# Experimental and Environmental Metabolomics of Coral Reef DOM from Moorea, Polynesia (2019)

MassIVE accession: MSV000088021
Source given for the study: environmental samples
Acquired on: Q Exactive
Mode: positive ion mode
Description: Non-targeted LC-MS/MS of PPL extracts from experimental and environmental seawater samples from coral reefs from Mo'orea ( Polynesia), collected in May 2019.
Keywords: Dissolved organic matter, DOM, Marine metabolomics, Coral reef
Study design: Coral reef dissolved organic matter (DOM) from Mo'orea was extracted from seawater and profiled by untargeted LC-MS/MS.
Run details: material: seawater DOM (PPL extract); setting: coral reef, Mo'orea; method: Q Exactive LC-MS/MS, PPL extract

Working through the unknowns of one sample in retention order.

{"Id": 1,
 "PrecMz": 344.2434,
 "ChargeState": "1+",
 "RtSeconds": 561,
 "ms2": [[271.154,100,"C14H23O5+ (loss of C4H11N)"],[121.065,76,"C8H9O+"],[89.060,62],[165.091,48,"C10H13O2+"],[327.217,46,"C18H31O5+ (loss of NH3)"],[133.086,30],[221.154,22],[177.128,17,"C12H17O+"],[147.081,13,"C10H11O+"],[209.117,12],[295.154,10],[93.070,10,"C7H9+"],[230.212,8,"C13H28NO2+"],[177.112,8],[183.102,7,"C10H15O3+"],[249.149,7,"C15H21O3+ (loss of C3H13NO2)"],[149.096,7,"C10H13O+"],[217.123,7]]}
Interpretation: [M+NH4]+ of C18H30O5; a weak lead is CC(C)(C)c1ccc(OCCOCCOCCOCCO)cc1 or something close to it.
Candidates for C18H30O5 [M+NH4]+, with the chance of each: CC(C)(C)c1ccc(OCCOCCOCCOCCO)cc1 (33%) | something else (67%)

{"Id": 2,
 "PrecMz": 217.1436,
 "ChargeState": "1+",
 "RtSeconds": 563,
 "ms2": [[125.096,100,"C8H13O+ (loss of C3H8O3)"],[97.101,68,"C7H13+"],[203.128,56,"C10H19O4+ (loss of CH2)"],[107.086,29,"C8H11+"],[135.080,22,"C9H11O+ (loss of C2H10O3)"],[153.091,19,"C9H13O2+ (loss of C2H8O2)"],[83.086,17,"C6H11+"],[157.122,9,"C9H17O2+ (piece *CCCCCCCC(=O)OC)"],[79.054,7,"C6H7+"],[93.070,7,"C7H9+"],[81.070,5,"C6H9+"],[171.102,5,"C9H15O3+ (loss of C2H6O)"],[185.117,5,"C10H17O3+ (loss of CH4O)"]]}
Interpretation: [M+H]+ of C11H20O4, probably Dimethyl azelate, COC(=O)CCCCCCCC(=O)OC.
Candidates for C11H20O4 [M+H]+, with the chance of each: Dimethyl azelate, COC(=O)CCCCCCCC(=O)OC (71%) | 10-Methoxy-10-oxodecanoic acid, COC(=O)CCCCCCCCC(=O)O (4%) | something else (25%)

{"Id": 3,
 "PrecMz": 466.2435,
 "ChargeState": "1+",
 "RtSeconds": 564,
 "ms2": [[431.251,100],[125.096,47,"C8H13O+"],[228.131,43],[227.128,40,"C12H19O4+"],[417.188,37],[229.136,36],[107.086,36,"C8H11+"],[399.175,30],[135.081,29,"C9H11O+"],[431.205,29],[97.101,27,"C7H13+"],[119.086,26,"C9H11+"],[449.210,26],[371.186,25,"C22H27O5+ (loss of C2H9NO3)"],[93.070,25,"C7H9+"],[371.223,24,"C23H31O4+ (loss of CH5NO4)"],[109.101,24,"C8H13+"],[399.226,24,"C20H33NO7+•"]]}
Interpretation: Tentative composition C24H36NO8+.

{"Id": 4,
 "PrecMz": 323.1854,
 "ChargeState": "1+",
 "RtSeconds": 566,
 "ms2": [[306.243,100],[193.159,38,"C13H21O+"],[245.154,31,"C16H21O2+ (loss of C2H6O3)"],[95.086,28,"C7H11+"],[263.165,27,"C16H23O3+ (loss of C2H4O2)"],[291.160,26,"C17H23O4+ (loss of CH4O)"],[305.175,24,"C18H25O4+ (loss of H2O)"],[210.185,23],[323.186,23,"C18H27O5+ precursor"],[109.101,23,"C8H13+"],[188.100,21],[107.086,20,"C8H11+"],[97.065,20,"C6H9O+"],[231.138,20,"C15H19O2+ (loss of C3H8O3)"],[119.086,20,"C9H11+"],[133.101,20,"C10H13+"],[157.101,19,"C12H13+"],[93.070,18,"C7H9+"]]}
Interpretation: Tentative composition C18H27O5+.

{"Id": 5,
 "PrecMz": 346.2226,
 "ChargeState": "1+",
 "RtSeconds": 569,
 "ms2": [[98.984,100],[329.173,59],[113.060,41,"C6H9O2+"],[311.162,33],[139.112,31,"C9H15O+"],[127.075,28,"C7H11O2+"],[91.054,27,"C7H7+"],[173.081,26,"C8H13O4+"],[137.060,23,"C8H9O2+"],[283.171,21],[219.139,21,"C14H19O2+"],[174.992,20],[279.159,20,"C16H23O4+ (loss of CH9NO2)"],[109.101,19,"C8H13+"],[107.085,19,"C8H11+"],[233.190,18,"C16H25O+"],[95.086,18,"C7H11+"],[297.169,18,"C16H25O5+ (loss of CH7NO)"]]}
Interpretation: C17H32NO6+; most likely C17H28O6 as [M+NH4]+. No structure assigned. A better scan would help confirm this.

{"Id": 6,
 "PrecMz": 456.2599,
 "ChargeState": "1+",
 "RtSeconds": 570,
 "ms2": [[246.862,100],[329.176,23],[389.197,23,"C22H29O6+ (loss of CH9NO2)"],[107.086,21,"C8H11+"],[407.215,20],[121.101,20,"C9H13+"],[407.170,19],[421.231,18],[119.086,18,"C9H11+"],[133.101,18,"C10H13+"],[361.203,18],[95.086,18,"C7H11+"],[93.070,18,"C7H9+"],[135.081,17,"C9H11O+"],[109.101,16,"C8H13+"],[109.065,16,"C7H9O+"],[123.081,16,"C8H11O+"],[357.171,16,"C21H25O5+ (loss of C2H13NO3)"]]}
Interpretation: C23H38NO8+; most likely C23H34O8 as [M+NH4]+. No structure assigned.

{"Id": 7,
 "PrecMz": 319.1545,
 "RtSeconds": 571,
 "ms2": [[113.060,100,"C6H9O2+"],[114.063,60],[287.128,25,"C17H19O4+ (loss of CH4O)"],[151.112,17,"C10H15O+"],[305.139,15,"C17H21O5+ (loss of CH2)"],[213.128,10,"C15H17O+"],[199.112,9,"C14H15O+"],[301.217,9],[301.180,9],[259.133,9,"C16H19O3+ (loss of C2H4O2)"],[241.122,9,"C16H17O2+ (loss of C2H6O3)"],[270.142,8],[149.096,8,"C10H13O+"],[227.107,8,"C15H15O2+ (loss of C3H8O3)"],[210.121,8],[171.117,8,"C13H15+"],[178.094,7],[319.154,7,"C18H23O5+ precursor"]]}
Interpretation: Tentative composition C18H23O5+.

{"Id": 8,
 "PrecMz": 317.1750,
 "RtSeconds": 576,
 "ms2": [[106.086,100],[317.175,86,"C19H25O4+ precursor"],[229.159,61,"C16H21O+ (loss of C3H4O3)"],[88.076,42],[299.164,40,"C19H23O3+ (loss of H2O)"],[299.201,30],[271.170,30,"C18H23O2+ (loss of CH2O2)"],[257.154,28,"C17H21O2+ (loss of C2H4O2)"],[95.086,22,"C7H11+"],[171.117,21,"C13H15+"],[107.090,20],[119.086,20,"C9H11+"],[133.101,19,"C10H13+"],[239.143,19,"C17H19O+ (loss of C2H6O3)"],[197.133,19,"C15H17+"],[105.070,19,"C8H9+"],[285.149,19,"C18H21O3+ (loss of CH4O)"],[109.101,18,"C8H13+"]]}
Interpretation: The ion is C19H25O4+.

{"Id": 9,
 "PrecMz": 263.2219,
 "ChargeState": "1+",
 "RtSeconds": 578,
 "ms2": [[89.060,100],[151.097,39,"C6H15O4+"],[133.086,16],[231.102,12],[203.107,10],[203.143,8],[231.138,8],[245.154,7],[149.096,7],[189.128,6],[107.070,6,"C4H11O3+"],[119.086,5,"C9H11+"],[189.091,4],[175.112,4],[161.096,4],[187.112,4],[133.101,4,"C10H13+"],[107.086,4,"C8H11+"]]}
Interpretation: [M+H]+ of C14H30O4; a weak lead is 2-[2-(2-octoxyethoxy)ethoxy]ethanol, CCCCCCCCOCCOCCOCCO or something close to it. Class: Organooxygen compounds.
Candidates for C14H30O4 [M+H]+, with the chance of each: 2-[2-(2-octoxyethoxy)ethoxy]ethanol, CCCCCCCCOCCOCCOCCO (20%) | something else (80%)

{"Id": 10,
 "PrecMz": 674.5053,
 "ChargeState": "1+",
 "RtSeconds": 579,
 "ms2": [[117.091,100,"C6H13O2+"],[175.133,40,"C9H19O3+"],[233.175,15,"C12H25O4+"],[115.076,13,"C6H11O2+"],[99.081,6,"C6H11O+"],[97.065,4],[101.096,4],[95.049,3],[291.217,3]]}
Interpretation: [M+NH4]+ of C33H68O12; best candidate, uncertain: PPG (11), CC(O)COC(C)COC(C)COC(C)COC(C)COC(C)COC(C)COC(C)COC(C)COC(C)COC(C)CO. Class: Organooxygen compounds.
Candidates for C33H68O12 [M+NH4]+, with the chance of each: PPG (11), CC(O)COC(C)COC(C)COC(C)COC(C)COC(C)COC(C)COC(C)COC(C)COC(C)COC(C)CO (69%) | something else (31%)

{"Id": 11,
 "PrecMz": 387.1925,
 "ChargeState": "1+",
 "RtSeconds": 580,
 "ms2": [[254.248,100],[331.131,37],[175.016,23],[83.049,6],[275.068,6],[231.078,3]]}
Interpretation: C21H27N2O5+; most likely C21H26N2O5 as [M+H]+. No structure assigned. Much of the strong signal is not assigned to this ion.

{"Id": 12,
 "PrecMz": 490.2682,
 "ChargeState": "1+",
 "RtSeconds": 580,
 "ms2": [[194.118,100,"C11H16NO2+"],[105.034,69,"C7H5O+"],[224.107,54,"C15H14NO+"],[117.070,36,"C9H9+"],[134.096,32,"C9H12N+"],[177.091,14,"C11H13O2+"],[252.102,13,"C16H14NO2+"],[91.054,12,"C7H7+"],[95.049,3]]}
Interpretation: C29H36N3O4+; most likely C29H32N2O4 as [M+NH4]+. No structure assigned.
Candidates for C29H32N2O4 [M+NH4]+, with the chance of each: CC(=O)OCC(Cc1ccccc1)NC(=O)C(CCCc1ccccc1)NC(=O)c1ccccc1 (in silico) (13%) | something else (87%)

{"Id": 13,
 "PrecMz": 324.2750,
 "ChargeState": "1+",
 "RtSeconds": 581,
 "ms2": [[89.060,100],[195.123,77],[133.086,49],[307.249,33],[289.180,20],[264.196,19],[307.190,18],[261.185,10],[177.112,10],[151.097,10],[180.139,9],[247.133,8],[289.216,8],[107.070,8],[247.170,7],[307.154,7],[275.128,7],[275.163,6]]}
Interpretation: Mass differences fit NH3 to 307.249. Small ions: 151.097 C6H15O4+, 107.070 C4H11O3+, 89.060 C4H9O2+. Often a marker: 89.060 (polyethylene glycol unit); isomers are possible.

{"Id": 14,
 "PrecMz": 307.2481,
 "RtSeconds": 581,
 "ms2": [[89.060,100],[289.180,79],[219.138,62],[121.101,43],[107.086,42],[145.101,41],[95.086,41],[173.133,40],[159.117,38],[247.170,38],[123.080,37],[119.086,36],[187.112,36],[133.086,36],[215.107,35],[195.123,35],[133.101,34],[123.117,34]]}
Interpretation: The ion is C16H35O5+. A better scan would help confirm this.

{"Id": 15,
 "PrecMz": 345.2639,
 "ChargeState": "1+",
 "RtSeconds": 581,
 "ms2": [[277.216,100,"C18H29O2+ (loss of CH8O3)"],[295.227,62,"C18H31O3+ (loss of CH6O2)"],[85.101,59,"C6H13+"],[113.096,58,"C7H13O+"],[121.101,54,"C9H13+"],[139.112,53,"C9H15O+"],[95.086,44,"C7H11+"],[309.243,42,"C19H33O3+ (loss of 2 H2O)"],[81.070,36,"C6H9+"],[93.070,30,"C7H9+"],[165.128,28,"C11H17O+"],[107.086,28,"C8H11+"],[149.096,27,"C10H13O+"],[185.117,25,"C10H17O3+"],[183.138,25,"C11H19O2+"],[125.096,24,"C8H13O+"],[97.101,22,"C7H13+"],[141.127,21,"C9H17O+"]]}
Interpretation: Tentatively the lipid FA 18:1;O3 methyl ester (C19H36O5, [M+H]+).

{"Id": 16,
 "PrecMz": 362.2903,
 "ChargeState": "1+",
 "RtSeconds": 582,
 "ms2": [[277.216,100,"C18H29O2+ (loss of CH11NO3)"],[295.227,99,"C18H31O3+ (loss of CH9NO2)"],[309.242,81,"C19H33O3+ (loss of 2 H2O + NH3)"],[113.096,52,"C7H13O+"],[85.101,43,"C6H13+"],[139.112,36,"C9H15O+"],[121.101,30,"C9H13+"],[95.086,30,"C7H11+"],[185.117,29,"C10H17O3+"],[217.143,22,"C11H21O4+"],[165.127,21,"C11H17O+"],[81.070,19,"C6H9+"],[125.096,19,"C8H13O+"],[183.138,19,"C11H19O2+"],[149.096,18,"C10H13O+"],[107.086,17,"C8H11+"],[147.117,16,"C11H15+"],[93.070,16,"C7H9+"]]}
Interpretation: Tentatively the lipid FA 18:1;O3 methyl ester (C19H36O5, [M+NH4]+).

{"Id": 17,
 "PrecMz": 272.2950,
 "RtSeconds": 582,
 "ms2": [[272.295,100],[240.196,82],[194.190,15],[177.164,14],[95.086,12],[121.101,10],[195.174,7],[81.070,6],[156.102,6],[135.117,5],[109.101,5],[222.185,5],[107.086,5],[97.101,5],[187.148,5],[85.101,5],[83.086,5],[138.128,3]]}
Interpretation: The ion is C17H38NO+. A better scan would help confirm this.

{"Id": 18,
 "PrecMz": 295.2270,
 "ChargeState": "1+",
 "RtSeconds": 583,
 "ms2": [[295.227,100,"C18H31O3+ precursor"],[277.180,96],[95.086,88,"C7H11+"],[107.086,87,"C8H11+"],[277.216,84,"C18H29O2+ (loss of H2O)"],[109.101,72,"C8H13+"],[121.101,70,"C9H13+"],[245.154,70],[81.070,63,"C6H9+"],[133.101,56,"C10H13+"],[93.070,55,"C7H9+"],[125.096,52,"C8H13O+"],[119.086,52,"C9H11+"],[105.070,44,"C8H9+"],[217.159,43,"C15H21O+ (loss of C3H10O2)"],[161.133,43,"C12H17+"],[135.117,41,"C10H15+"],[263.165,41]]}
Interpretation: The ion is C18H31O3+.

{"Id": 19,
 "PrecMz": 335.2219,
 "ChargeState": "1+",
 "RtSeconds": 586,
 "ms2": [[335.222,100,"C20H31O4+ precursor"],[317.211,49,"C20H29O3+ (loss of H2O)"],[151.112,49,"C10H15O+"],[95.086,47,"C7H11+"],[261.149,40,"C16H21O3+ (loss of C4H10O)"],[185.154,32,"C11H21O2+"],[299.201,24,"C20H27O2+ (loss of 2 H2O)"],[205.123,22,"C13H17O2+"],[109.101,21,"C8H13+"],[107.086,21,"C8H11+"],[133.101,20,"C10H13+"],[257.154,20,"C17H21O2+ (loss of C3H10O2)"],[303.160,19],[206.126,19],[81.070,19,"C6H9+"],[243.138,19],[317.175,18],[119.086,17,"C9H11+"]]}
Interpretation: The ion is C20H31O4+. A better scan would help confirm this.

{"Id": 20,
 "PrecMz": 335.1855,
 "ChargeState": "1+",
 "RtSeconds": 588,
 "ms2": [[317.211,100],[335.185,94,"C19H27O5+ precursor"],[95.086,80,"C7H11+"],[257.154,78,"C17H21O2+ (loss of C2H6O3)"],[185.154,72,"C11H21O2+"],[81.070,61,"C6H9+"],[299.201,59],[119.086,58,"C9H11+"],[243.138,58,"C16H19O2+ (loss of C3H8O3)"],[109.101,57,"C8H13+"],[303.159,57,"C18H23O4+ (loss of CH4O)"],[121.101,56,"C9H13+"],[275.164,55,"C17H23O3+ (loss of C2H4O2)"],[107.086,55,"C8H11+"],[215.143,53,"C15H19O+"],[261.149,48,"C16H21O3+ (loss of C3H6O2)"],[159.117,47,"C12H15+"],[133.101,46,"C10H13+"]]}
Interpretation: The ion is C19H27O5+.

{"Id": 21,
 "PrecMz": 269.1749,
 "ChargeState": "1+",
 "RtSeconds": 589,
 "ms2": [[139.075,100,"C8H11O2+"],[237.092,88],[209.154,57,"C13H21O2+ (loss of C2H4O2)"],[237.148,56,"C14H21O3+ (loss of CH4O)"],[95.086,56,"C7H11+"],[109.101,52,"C8H13+"],[191.143,49,"C13H19O+ (loss of C2H6O3)"],[107.086,47,"C8H11+"],[121.101,44,"C9H13+"],[251.201,44],[125.060,38,"C7H9O2+"],[219.138,37,"C14H19O2+ (loss of CH6O2)"],[195.138,37,"C12H19O2+ (loss of C3H6O2)"],[111.081,34,"C7H11O+"],[149.133,33,"C11H17+"],[97.065,33,"C6H9O+"],[135.117,32,"C10H15+"],[81.070,31,"C6H9+"]]}
Interpretation: C15H25O4+; most likely C15H24O4 as [M+H]+. No structure assigned.

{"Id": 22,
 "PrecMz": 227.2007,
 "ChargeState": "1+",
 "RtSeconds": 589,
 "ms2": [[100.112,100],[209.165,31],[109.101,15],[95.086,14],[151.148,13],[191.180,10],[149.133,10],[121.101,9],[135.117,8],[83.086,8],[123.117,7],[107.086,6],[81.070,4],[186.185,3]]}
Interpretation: C14H27O2+; most likely C14H26O2 as [M+H]+. No structure assigned. Much of the strong signal is not assigned to this ion.

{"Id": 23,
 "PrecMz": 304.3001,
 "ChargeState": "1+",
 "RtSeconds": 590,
 "ms2": [[304.300,100,"C21H38N+ precursor"],[91.054,46,"C7H7+"],[212.237,27,"C14H30N+ (loss of C7H8)"]]}
Interpretation: Benzododecinium, CCCCCCCCCCCC[N+](C)(C)Cc1ccccc1 or a close isomer (C21H38N, [M]+).
Candidates for C21H38N [M]+, with the chance of each: Benzododecinium, CCCCCCCCCCCC[N+](C)(C)Cc1ccccc1 (97%) | something else (3%)

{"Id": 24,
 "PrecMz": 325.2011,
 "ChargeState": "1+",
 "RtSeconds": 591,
 "ms2": [[209.117,100,"C12H17O3+"],[237.111,77,"C13H17O4+ (loss of C5H12O)"],[279.197,57,"C17H27O3+ (loss of CH2O2)"],[307.191,43,"C18H27O4+ (loss of H2O)"],[265.181,35],[293.176,29,"C17H25O4+ (loss of CH4O)"],[121.101,27,"C9H13+"],[95.086,27,"C7H11+"],[107.086,26,"C8H11+"],[191.107,26,"C12H15O2+"],[109.101,25,"C8H13+"],[119.086,24,"C9H11+"],[93.070,23,"C7H9+"],[247.170,22,"C16H23O2+ (loss of C2H6O3)"],[145.101,21,"C11H13+"],[133.101,20,"C10H13+"],[223.133,20,"C13H19O3+"],[163.112,20,"C11H15O+"]]}
Interpretation: C18H29O5+; most likely C18H28O5 as [M+H]+. No structure assigned.

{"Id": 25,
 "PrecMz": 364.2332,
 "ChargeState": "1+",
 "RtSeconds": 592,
 "ms2": [[347.185,100],[127.075,93,"C7H11O2+"],[111.117,93,"C8H15+"],[329.175,79],[315.159,78],[129.128,78,"C8H17O+"],[113.060,76,"C6H9O2+"],[301.180,59],[287.164,55],[95.086,51,"C7H11+"],[283.169,48],[269.154,47],[329.212,46],[135.117,44,"C10H15+"],[153.127,42,"C10H17O+"],[129.018,42,"C5H5O4+"],[185.081,41,"C9H13O4+"],[109.101,41,"C8H13+"]]}
Interpretation: Tentative composition C17H34NO7+.
